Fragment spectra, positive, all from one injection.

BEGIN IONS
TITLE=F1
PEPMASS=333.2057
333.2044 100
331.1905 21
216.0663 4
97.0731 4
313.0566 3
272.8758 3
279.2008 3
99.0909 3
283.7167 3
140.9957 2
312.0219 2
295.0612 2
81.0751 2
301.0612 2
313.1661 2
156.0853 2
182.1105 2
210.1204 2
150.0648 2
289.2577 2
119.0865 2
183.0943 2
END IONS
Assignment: Ion formula C18H30NaO4+; adduct and structure open. Another ion of the same compound would help confirm this. tR 5.3 min.

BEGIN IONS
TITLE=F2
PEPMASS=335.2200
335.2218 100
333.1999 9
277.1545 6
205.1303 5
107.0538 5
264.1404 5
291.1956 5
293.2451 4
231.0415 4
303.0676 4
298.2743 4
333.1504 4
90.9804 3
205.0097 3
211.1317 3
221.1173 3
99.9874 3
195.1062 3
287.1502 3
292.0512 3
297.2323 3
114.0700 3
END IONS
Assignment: Tentative composition C18H32NaO4+. This scan alone may not settle the call. tR 5.1 min.

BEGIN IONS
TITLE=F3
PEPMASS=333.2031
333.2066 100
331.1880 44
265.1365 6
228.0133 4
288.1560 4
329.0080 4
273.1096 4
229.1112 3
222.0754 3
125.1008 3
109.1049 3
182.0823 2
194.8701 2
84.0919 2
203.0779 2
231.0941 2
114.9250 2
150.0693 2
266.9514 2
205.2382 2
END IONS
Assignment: Ion formula C18H30NaO4+; adduct and structure open. Another ion of the same compound would help confirm this. tR 5.3 min.

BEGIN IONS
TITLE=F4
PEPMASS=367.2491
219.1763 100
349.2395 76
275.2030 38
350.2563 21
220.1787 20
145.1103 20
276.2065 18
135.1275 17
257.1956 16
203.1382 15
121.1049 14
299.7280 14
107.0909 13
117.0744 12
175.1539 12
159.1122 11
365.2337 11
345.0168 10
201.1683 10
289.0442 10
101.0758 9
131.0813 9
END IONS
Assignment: Tentative composition C21H35O5+. tR 5.2 min.
Assigned peaks: 349.2395 C21H33O4+ (H2O lost); 275.2030 C18H27O2+ (C3H8O3 lost); 219.1763 C15H23O+

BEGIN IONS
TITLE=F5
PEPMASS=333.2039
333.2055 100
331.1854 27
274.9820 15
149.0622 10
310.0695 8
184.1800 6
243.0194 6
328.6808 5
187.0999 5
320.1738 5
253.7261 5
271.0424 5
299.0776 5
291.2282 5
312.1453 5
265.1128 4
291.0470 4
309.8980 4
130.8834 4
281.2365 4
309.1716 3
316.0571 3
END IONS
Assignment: Ion formula C18H30NaO4+; adduct and structure open. Another ion of the same compound would help confirm this. tR 5.4 min.

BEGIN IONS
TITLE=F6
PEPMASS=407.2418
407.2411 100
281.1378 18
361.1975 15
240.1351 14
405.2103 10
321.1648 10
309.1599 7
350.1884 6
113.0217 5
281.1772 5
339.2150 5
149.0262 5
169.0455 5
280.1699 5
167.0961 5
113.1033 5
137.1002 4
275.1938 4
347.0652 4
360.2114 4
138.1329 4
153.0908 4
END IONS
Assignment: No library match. No formula scored well. Mass differences fit C2H6O to 361.1975. tR 5.3 min.

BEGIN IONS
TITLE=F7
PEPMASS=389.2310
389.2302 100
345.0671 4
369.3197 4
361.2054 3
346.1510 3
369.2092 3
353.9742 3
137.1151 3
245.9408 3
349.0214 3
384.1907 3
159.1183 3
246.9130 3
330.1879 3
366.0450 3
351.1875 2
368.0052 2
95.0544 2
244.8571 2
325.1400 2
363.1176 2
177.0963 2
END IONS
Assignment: Tentative composition C21H34NaO5+. Another ion of the same compound would help confirm this. tR 5.2 min.

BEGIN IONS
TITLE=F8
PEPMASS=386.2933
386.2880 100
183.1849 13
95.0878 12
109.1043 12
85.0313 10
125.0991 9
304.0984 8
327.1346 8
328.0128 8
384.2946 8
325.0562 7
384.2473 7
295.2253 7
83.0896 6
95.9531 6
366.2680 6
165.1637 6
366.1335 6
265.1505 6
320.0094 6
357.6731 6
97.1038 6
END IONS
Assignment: Tentative composition C21H40NO5+. This scan alone may not settle the call. tR 4.8 min.

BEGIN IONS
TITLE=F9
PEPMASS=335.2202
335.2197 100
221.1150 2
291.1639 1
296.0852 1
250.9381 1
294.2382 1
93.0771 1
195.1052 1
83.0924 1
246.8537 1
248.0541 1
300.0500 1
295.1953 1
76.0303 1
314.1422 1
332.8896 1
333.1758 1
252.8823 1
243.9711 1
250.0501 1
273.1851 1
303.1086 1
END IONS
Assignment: Tentative composition C18H32NaO4+. This scan alone may not settle the call. tR 5.1 min.

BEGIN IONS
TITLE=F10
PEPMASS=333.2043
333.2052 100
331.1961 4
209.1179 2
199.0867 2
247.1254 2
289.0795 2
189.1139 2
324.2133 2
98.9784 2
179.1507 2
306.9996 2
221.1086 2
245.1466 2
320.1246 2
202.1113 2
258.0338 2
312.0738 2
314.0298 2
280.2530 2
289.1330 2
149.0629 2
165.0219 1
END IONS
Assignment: Tentative composition C20H29O4+. This scan alone may not settle the call. tR 4.9 min.

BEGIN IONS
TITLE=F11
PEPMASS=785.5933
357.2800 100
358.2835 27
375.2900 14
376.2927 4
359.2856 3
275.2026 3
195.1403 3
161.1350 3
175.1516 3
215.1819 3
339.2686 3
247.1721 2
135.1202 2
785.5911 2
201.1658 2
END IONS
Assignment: Ion formula C48H81O8+; adduct and structure open. This scan alone may not settle the call. tR 5.2 min.
Assigned peaks: 785.5911 C48H81O8+ precursor; 375.2900 C24H39O3+; 357.2800 C24H37O2+

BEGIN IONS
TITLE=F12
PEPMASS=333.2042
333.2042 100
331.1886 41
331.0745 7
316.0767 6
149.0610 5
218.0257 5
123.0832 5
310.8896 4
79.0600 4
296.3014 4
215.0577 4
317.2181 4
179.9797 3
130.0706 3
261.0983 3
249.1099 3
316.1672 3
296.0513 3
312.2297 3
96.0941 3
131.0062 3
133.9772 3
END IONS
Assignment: Ion formula C18H30NaO4+; adduct and structure open. Another ion of the same compound would help confirm this. tR 5.3 min.

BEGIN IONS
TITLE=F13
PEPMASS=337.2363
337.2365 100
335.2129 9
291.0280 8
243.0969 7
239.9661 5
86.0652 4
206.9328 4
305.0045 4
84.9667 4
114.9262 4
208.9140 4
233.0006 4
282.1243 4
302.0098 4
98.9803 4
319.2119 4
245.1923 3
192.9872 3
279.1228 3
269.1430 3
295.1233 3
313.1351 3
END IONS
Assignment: Tentative composition C20H33O4+. This scan alone may not settle the call. tR 4.8 min.

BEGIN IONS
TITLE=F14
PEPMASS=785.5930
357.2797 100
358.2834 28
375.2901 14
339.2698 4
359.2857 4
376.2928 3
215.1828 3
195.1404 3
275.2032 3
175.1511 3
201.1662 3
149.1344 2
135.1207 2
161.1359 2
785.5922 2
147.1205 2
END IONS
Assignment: Ion formula C48H81O8+; adduct and structure open. This scan alone may not settle the call. tR 5.2 min.
Assigned peaks: 785.5922 C48H81O8+ precursor; 375.2901 C24H39O3+; 357.2797 C24H37O2+

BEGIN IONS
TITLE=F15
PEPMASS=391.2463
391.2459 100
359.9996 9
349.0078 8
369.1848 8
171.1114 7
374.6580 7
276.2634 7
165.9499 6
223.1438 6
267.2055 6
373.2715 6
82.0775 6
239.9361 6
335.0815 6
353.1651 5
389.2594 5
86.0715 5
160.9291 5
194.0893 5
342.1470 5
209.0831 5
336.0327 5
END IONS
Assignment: Tentative composition C21H36NaO5+. Another ion of the same compound would help confirm this. tR 5.0 min.

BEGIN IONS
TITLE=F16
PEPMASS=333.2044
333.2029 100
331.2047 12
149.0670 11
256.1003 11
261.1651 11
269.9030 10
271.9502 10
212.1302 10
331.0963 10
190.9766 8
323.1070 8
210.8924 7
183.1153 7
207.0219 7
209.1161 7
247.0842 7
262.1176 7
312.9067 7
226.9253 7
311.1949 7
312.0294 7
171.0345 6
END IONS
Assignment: Tentative composition C20H29O4+. This scan alone may not settle the call. tR 4.8 min.

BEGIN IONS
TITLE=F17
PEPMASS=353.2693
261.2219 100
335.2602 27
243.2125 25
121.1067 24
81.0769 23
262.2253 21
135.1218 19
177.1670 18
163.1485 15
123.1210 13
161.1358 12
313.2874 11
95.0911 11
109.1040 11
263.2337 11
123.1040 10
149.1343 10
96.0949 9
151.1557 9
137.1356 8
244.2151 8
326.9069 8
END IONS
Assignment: Tentatively the lipid MG 18:3 (C21H36O4, [M+H]+). tR 5.4 min.

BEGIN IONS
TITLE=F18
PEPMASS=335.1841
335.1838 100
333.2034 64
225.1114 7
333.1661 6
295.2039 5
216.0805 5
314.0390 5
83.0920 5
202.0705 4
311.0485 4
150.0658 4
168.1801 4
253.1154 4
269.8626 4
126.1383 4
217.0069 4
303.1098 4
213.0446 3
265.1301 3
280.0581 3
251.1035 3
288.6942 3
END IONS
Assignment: Tentative composition C17H28NaO5+. Another ion of the same compound would help confirm this. tR 4.9 min.

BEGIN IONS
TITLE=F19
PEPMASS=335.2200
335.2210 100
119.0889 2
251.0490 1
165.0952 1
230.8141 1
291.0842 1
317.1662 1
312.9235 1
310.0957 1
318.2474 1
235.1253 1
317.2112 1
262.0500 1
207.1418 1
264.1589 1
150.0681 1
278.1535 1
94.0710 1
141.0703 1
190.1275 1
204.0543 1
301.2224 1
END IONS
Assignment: Tentative composition C18H32NaO4+. This scan alone may not settle the call. tR 5.2 min.

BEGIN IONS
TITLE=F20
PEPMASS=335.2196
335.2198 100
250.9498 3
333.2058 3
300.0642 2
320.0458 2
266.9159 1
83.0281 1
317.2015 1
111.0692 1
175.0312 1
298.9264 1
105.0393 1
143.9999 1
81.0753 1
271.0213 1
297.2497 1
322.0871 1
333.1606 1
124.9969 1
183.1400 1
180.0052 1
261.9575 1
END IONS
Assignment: Tentative composition C18H32NaO4+. This scan alone may not settle the call. tR 5.1 min.

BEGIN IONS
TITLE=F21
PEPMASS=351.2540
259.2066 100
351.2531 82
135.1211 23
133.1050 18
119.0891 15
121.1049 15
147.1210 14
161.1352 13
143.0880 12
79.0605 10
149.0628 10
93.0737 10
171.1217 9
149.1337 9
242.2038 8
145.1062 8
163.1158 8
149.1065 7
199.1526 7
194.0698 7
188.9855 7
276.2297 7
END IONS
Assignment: Tentatively the lipid MG 18:4 (C21H34O4, [M+H]+). tR 5.1 min.

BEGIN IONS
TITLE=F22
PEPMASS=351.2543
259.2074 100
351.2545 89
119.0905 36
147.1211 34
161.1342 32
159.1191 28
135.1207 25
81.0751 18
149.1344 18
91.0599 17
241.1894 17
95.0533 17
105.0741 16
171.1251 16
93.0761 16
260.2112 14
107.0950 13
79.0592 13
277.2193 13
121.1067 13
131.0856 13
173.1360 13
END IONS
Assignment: Ion formula C21H35O4+; adduct and structure open. Much of the strong signal is not assigned to this ion. tR 5.1 min.

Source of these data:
Sample origin: Homo sapiens
Mass spectrometer: impact
Extract: ethanol-water (9:1)
Time: day 18
Method: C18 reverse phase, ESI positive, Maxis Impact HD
Clinical group: healthy
Material: feces
Dataset: Malawi Legume Study
